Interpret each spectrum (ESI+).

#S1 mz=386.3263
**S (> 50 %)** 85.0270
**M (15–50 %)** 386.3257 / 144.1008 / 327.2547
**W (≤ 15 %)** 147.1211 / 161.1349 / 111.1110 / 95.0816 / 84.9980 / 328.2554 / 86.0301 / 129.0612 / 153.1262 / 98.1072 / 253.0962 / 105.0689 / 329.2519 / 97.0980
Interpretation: Ion formula probably C22H44NO4+. Class: Fatty Acyls. Confidence 0.67. RT = 222 s.
Assigned peaks: 85.0270 C4H5O2+ | 105.0689 C8H9+ | 144.1008 C7H14NO2+ | 153.1262 C10H17O+ | 386.3257 C22H44NO4+ (precursor)

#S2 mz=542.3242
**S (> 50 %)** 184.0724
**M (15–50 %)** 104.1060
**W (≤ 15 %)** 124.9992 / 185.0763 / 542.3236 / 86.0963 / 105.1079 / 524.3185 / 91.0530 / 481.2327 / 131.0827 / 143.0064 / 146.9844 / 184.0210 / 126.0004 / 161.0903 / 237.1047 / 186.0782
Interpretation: Probably LPC 20:5, C28H48NO7P, as [M+H]+. Confidence 0.80. RT = 190 s.
Assigned peaks: 86.0963 C5H12N+ | 104.1060 C5H14NO+ | 124.9992 C2H6O4P+ | 184.0724 C5H15NO4P+ | 542.3236 C28H49NO7P+ (precursor)

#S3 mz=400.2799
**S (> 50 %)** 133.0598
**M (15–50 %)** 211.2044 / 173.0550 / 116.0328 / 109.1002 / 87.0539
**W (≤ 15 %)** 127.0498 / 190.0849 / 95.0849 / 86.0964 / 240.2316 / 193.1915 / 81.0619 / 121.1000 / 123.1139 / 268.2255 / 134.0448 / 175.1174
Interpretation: Tentatively CCCCCCCCCCCCCC(=O)NCC(=O)NC(CC(N)=O)C(=O)O or a related isomer (C20H37N3O5, [M+H]+). Class: Carboxylic acids and derivatives. Confidence 0.64. RT = 194 s.
Possible structures for C20H37N3O5 [M+H]+ (probability): CCCCCCCCCCCCCC(=O)NCC(=O)NC(CC(N)=O)C(=O)O: 64% | not listed: 36%
Assigned peaks: 86.0964 C5H12N+ | 87.0539 C3H7N2O+ | 95.0849 C7H11+ | 109.1002 C8H13+ | 116.0328 C4H6NO3+ | 121.1000 C9H13+ | 127.0498 C5H7N2O2+ | 133.0598 C4H9N2O3+ | 134.0448 C4H8NO4+ | 173.0550 C6H9N2O4+ | 190.0849 C11H12NO2+ | 211.2044 C14H27O+ (loss of C6H11N3O4) | 240.2316 C15H30NO+ (loss of C5H8N2O4) | 268.2255 C16H30NO2+ (loss of C4H8N2O3)

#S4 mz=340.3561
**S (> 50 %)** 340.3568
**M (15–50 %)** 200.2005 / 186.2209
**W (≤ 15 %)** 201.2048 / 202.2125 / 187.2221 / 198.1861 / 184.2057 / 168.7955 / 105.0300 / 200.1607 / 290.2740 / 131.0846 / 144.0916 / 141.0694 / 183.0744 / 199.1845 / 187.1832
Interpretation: Ion formula probably C22H46NO+. This scan alone may not settle the call. Confidence 0.75. RT = 195 s.
Assigned peaks: 184.2057 C12H26N+ (loss of C10H20O) | 186.2209 C12H28N+ (loss of C10H18O) | 200.2005 C12H26NO+ (loss of C10H20) | 340.3568 C22H46NO+ (precursor)

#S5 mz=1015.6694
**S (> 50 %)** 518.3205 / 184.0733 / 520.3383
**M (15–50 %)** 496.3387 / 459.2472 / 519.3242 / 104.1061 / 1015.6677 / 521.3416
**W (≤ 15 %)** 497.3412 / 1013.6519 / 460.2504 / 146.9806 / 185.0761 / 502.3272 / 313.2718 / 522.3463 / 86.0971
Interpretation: A weak lead: LPC 17:1, C25H50NO7P, [2M+H]+. This ion alone may not settle the call. Confidence 0.69. RT = 211 s.
Assigned peaks: 104.1061 C5H14NO+ | 184.0733 C5H15NO4P+ | 1015.6677 C50H101N2O14P2+ (precursor)

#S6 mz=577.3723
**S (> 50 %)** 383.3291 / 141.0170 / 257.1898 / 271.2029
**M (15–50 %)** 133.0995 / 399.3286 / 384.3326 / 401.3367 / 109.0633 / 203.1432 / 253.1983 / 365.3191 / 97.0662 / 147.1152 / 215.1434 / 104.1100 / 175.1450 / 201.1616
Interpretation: Likely formula C33H52O8 ([M+H]+, ion C33H53O8+). Class: Steroids and steroid derivatives. Confidence 0.79. RT = 214 s.
Assigned peaks: 109.0633 C7H9O+ | 133.0995 C10H13+ | 141.0170 C6H5O4+ | 147.1152 C11H15+ | 201.1616 C15H21+ | 257.1898 C18H25O+ | 271.2029 C19H27O+ | 365.3191 C27H41+ | 383.3291 C27H43O+ (loss of C6H10O7) | 401.3367 C27H45O2+ (loss of C6H8O6)

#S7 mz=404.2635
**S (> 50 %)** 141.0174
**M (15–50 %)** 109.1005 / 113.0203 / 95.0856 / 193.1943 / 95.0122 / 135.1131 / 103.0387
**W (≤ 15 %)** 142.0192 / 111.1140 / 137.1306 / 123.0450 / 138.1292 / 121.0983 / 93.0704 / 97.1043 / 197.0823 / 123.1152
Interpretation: Ion formula probably C20H38NO7+. Confidence 0.80. RT = 176 s.
Possible structures for C20H34O7 [M+NH4]+ (probability): CCCCCCCCCCCCCC(=O)OCC(O)C1OC(=O)C(O)=C1O: 8% | CCCCCCCCCCCCOC1=C(O)C(C(O)COC(C)=O)OC1=O: 5% | CCCCCCCCCCCCCC(=O)OCC(O)C1OC(=O)C(O)C1=O: 3% | not listed: 84%
Assigned peaks: 95.0122 C5H3O2+ | 95.0856 C7H11+ | 103.0387 C4H7O3+ | 109.1005 C8H13+ | 123.1152 C9H15+ | 141.0174 C6H5O4+ | 193.1943 C14H25+

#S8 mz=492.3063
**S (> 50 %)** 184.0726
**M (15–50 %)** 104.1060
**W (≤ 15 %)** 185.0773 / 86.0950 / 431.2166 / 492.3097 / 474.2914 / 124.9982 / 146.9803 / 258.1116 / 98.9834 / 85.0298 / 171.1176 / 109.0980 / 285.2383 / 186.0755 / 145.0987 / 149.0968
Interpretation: Probably LPC 16:2, C24H46NO7P, as [M+H]+. Confidence 0.84. RT = 179 s.
Assigned peaks: 86.0950 C5H12N+ | 98.9834 H4O4P+ | 104.1060 C5H14NO+ | 124.9982 C2H6O4P+ | 184.0726 C5H15NO4P+ | 258.1116 C15H16NO3+ | 492.3097 C24H47NO7P+ (precursor)

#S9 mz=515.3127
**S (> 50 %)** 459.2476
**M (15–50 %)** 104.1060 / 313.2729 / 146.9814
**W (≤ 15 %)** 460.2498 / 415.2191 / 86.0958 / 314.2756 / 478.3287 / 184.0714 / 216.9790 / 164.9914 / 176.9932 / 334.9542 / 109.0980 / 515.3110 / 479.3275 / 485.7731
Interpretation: Neutral losses: C4H8 to 459.2476. Low-mass fragments fit 104.1060 C5H14NO+. Commonly read as 104.1060 (choline), though other structures fit. RT = 217 s

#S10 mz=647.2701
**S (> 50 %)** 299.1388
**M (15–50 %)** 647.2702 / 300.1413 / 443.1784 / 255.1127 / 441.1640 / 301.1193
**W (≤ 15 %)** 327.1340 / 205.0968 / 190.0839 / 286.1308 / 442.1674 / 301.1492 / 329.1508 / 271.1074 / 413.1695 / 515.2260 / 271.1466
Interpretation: Formula candidates: C34H39N4O9+ (score 0.11, explains 100%). RT = 175 s

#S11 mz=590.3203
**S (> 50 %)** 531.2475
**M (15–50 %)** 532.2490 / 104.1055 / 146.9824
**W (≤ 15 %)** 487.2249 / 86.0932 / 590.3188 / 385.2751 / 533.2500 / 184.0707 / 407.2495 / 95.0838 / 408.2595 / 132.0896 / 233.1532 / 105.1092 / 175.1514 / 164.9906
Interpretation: A weak lead: LPC 22:6, C30H50NO7P, [M+Na]+. Confidence 0.60. RT = 205 s.
Assigned peaks: 104.1055 C5H14NO+ | 146.9824 C4H4O4P+ | 164.9906 C2H7NaO5P+ | 233.1532 C15H21O2+ | 408.2595 C21H40NNaO3P+ (loss of C9H10O4) | 531.2475 C27H41NaO7P+ (loss of C3H9N) | 590.3188 C30H50NNaO7P+ (precursor)

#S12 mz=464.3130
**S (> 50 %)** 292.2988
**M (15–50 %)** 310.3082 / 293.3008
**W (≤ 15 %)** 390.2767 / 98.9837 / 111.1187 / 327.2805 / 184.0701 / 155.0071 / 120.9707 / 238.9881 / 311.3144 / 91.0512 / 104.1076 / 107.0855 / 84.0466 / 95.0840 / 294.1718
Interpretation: A weak lead: LPE O-18:2, C23H46NO6P, [M+H]+. Confidence 0.60. RT = 233 s.
Assigned peaks: 95.0840 C7H11+ | 98.9837 H4O4P+ | 107.0855 C8H11+ | 292.2988 C20H38N+ (loss of C3H9O6P) | 310.3082 C20H40NO+ (loss of C3H7O5P) | 390.2767 C20H41NO4P+ (loss of C3H6O2)

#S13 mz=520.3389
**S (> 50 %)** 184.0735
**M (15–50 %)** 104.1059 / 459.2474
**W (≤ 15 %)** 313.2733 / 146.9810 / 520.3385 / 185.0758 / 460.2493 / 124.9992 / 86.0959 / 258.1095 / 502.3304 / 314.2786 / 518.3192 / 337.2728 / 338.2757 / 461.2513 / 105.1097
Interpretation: A weak lead: LPC 18:2, C26H50NO7P, [M+H]+. Confidence 0.54. RT = 209 s.
Assigned peaks: 86.0959 C5H12N+ | 104.1059 C5H14NO+ | 124.9992 C2H6O4P+ | 184.0735 C12H10NO+ | 313.2733 C19H37O3+ | 520.3385 C26H51NO7P+ (precursor)

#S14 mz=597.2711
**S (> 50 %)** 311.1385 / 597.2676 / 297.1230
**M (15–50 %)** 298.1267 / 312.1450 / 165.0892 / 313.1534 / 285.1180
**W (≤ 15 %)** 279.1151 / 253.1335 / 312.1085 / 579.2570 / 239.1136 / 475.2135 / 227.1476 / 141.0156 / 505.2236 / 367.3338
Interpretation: Formula candidates: C31H38FN4O7+ (score 0.09, explains 96%). Neutral losses: H2O to 579.2570. RT = 181 s

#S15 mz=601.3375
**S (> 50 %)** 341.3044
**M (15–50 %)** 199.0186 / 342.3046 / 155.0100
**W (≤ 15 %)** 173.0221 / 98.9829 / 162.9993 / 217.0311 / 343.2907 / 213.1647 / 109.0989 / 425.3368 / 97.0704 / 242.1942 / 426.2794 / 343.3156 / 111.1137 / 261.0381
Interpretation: A weak lead: LPI 18:0, C27H53O12P, [M+H]+. This scan alone may not settle the call. Confidence 0.63. RT = 238 s.
Assigned peaks: 98.9829 H4O4P+ | 155.0100 C3H8O5P+ | 162.9993 CH8O7P+ | 261.0381 C13H9O6+ | 341.3044 C21H41O3+ | 425.3368 C22H50O5P+ (loss of C5H4O7)

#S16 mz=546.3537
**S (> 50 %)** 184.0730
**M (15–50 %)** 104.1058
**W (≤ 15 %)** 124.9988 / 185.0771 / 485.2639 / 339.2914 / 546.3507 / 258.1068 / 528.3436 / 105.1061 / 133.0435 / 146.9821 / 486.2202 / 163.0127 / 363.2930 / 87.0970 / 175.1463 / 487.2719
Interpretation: Probably LPC 20:3, C28H52NO7P, as [M+H]+. Confidence 0.71. RT = 219 s.
Assigned peaks: 104.1058 C5H14NO+ | 124.9988 C2H6O4P+ | 184.0730 C5H15NO4P+ | 546.3507 C28H53NO7P+ (precursor)

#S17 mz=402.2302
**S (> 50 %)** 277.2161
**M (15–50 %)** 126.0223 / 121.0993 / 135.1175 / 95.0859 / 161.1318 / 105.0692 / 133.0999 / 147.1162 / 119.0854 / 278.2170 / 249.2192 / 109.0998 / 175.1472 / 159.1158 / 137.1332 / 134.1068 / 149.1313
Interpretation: A weak lead: FA 18:3;O amide of taurine, C20H35NO5S, [M+H]+. Confidence 0.59. RT = 167 s.
Assigned peaks: 95.0859 C7H11+ | 105.0692 C8H9+ | 109.0998 C8H13+ | 119.0854 C9H11+ | 133.0999 C10H13+ | 147.1162 C11H15+ | 149.1313 C11H17+ | 159.1158 C12H15+ | 161.1318 C12H17+ | 175.1472 C13H19+ | 249.2192 C17H29O+ (loss of C3H7NO4S) | 277.2161 C18H29O2+ (loss of C2H7NO3S)

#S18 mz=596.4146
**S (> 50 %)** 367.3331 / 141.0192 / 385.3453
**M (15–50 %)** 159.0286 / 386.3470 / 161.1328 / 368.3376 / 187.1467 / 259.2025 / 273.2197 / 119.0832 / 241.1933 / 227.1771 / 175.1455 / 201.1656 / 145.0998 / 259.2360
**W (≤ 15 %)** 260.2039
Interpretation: Ion formula probably C33H58NO8+. Confidence 0.84. RT = 235 s.
Assigned peaks: 145.0998 C11H13+ | 159.0286 C6H7O5+ | 187.1467 C14H19+ | 227.1771 C17H23+ | 241.1933 C18H25+ | 259.2025 C18H27O+ | 273.2197 C19H29O+ | 367.3331 C27H43+ | 385.3453 C27H45O+

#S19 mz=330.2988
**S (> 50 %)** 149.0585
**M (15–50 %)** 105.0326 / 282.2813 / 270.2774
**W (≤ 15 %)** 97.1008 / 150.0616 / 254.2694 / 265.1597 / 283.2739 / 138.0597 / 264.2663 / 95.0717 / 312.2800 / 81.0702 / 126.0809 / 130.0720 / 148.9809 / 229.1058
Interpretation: Ion formula probably C19H40NO3+. RT = 199 s

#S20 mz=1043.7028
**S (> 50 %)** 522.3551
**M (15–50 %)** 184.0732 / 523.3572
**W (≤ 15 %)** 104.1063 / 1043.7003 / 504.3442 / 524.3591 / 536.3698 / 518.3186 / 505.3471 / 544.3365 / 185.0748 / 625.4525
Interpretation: The ion is C52H105N2O14P2+. Some main peaks are unassigned, so the spectrum may be mixed. RT = 228 s

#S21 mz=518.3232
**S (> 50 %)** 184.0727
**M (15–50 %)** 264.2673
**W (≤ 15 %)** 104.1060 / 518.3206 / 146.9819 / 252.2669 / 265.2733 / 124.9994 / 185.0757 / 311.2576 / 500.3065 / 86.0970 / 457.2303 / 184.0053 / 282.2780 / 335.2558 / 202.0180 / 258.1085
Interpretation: A weak lead: LPC 18:3, C26H48NO7P, [M+H]+. Confidence 0.69. RT = 189 s.
Assigned peaks: 104.1060 C5H14NO+ | 124.9994 C2H6O4P+ | 184.0727 C5H15NO4P+ | 252.2669 C17H34N+ | 264.2673 C18H34N+ | 311.2576 C19H35O3+ | 518.3206 C26H49NO7P+ (precursor)

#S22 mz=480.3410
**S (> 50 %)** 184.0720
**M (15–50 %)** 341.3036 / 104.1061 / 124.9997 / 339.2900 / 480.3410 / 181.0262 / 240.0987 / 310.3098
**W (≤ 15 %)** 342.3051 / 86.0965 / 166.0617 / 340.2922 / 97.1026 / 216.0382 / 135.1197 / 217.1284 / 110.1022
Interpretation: Likely formula C24H50NO6P ([M+H]+, ion C24H51NO6P+). Class: Glycerophospholipids. This scan alone may not settle the call. Confidence 0.86. RT = 236 s.
Assigned peaks: 86.0965 C5H12N+ | 104.1061 C5H14NO+ | 124.9997 C2H6O4P+ | 166.0617 C5H13NO3P+ | 181.0262 C5H10O5P+ | 184.0720 C5H15NO4P+ | 240.0987 C8H19NO5P+ | 310.3098 C20H40NO+ (loss of C4H11O5P) | 341.3036 C21H41O3+ (loss of C3H10NO3P) | 480.3410 C24H51NO6P+ (precursor)

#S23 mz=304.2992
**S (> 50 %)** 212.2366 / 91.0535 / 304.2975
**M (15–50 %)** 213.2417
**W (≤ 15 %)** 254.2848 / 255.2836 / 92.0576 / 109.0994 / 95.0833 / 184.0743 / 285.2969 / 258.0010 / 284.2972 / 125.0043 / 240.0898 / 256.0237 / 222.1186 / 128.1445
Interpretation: Tentatively Benzododecinium, CCCCCCCCCCCC[N+](C)(C)Cc1ccccc1 or a related isomer (C21H38N, [M]+). Class: Benzene and substituted derivatives. This scan alone may not settle the call. Confidence 0.54. RT = 213 s.
Possible structures (probability): Benzododecinium, CCCCCCCCCCCC[N+](C)(C)Cc1ccccc1 as [M]+: 54% | N-benzyltetradecan-1-amine, CCCCCCCCCCCCCCNCc1ccccc1 as [M+H]+: 7% | not listed: 39%
Assigned peaks: 91.0535 C7H7+ | 212.2366 C14H30N+ (loss of C7H8) | 304.2975 C21H38N+ (precursor)

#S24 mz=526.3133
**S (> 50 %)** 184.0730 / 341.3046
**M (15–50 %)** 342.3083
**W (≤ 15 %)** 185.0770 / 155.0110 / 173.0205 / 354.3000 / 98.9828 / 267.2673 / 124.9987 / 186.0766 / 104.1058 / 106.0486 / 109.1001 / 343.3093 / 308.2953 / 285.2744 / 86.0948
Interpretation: A weak lead: LPS 18:0, C24H48NO9P, [M+H]+. Confidence 0.57. RT = 241 s.
Assigned peaks: 98.9828 H4O4P+ | 124.9987 C2H6O4P+ | 173.0205 C3H10O6P+ | 184.0730 C5H15NO4P+ | 267.2673 C18H35O+ | 341.3046 C21H41O3+ (loss of C3H8NO6P) | 354.3000 C21H40NO3+ (loss of C3H9O6P)

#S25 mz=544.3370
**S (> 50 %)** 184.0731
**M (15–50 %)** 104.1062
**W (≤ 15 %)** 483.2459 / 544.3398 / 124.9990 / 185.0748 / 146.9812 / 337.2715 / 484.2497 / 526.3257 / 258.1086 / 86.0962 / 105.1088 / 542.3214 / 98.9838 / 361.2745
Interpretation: Probably LPC 20:4, C28H50NO7P, as [M+H]+. Confidence 0.88. RT = 205 s.
Assigned peaks: 104.1062 C5H14NO+ | 124.9990 C2H6O4P+ | 184.0731 C5H15NO4P+ | 544.3398 C28H51NO7P+ (precursor)

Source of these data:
Species: Mus musculus
Instrument: impact
Genotype: ApoE knockout
Material: feces
Study: ApoE-Knockout Mice Hypoxia Antibiotics
